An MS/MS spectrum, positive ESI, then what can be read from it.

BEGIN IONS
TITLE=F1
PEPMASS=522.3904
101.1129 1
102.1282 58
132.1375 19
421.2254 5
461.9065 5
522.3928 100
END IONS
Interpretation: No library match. Tentative formulas, best first: C27H57NO6P+ 0.39; C34H52NO3+ 0.11. Low-mass fragments fit 132.1375 C7H18NO+, 102.1282 C6H16N+. Retention 3.3 min.

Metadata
This injection: material: lipid standards; method: QTOF positive mode; run type: standard
Project: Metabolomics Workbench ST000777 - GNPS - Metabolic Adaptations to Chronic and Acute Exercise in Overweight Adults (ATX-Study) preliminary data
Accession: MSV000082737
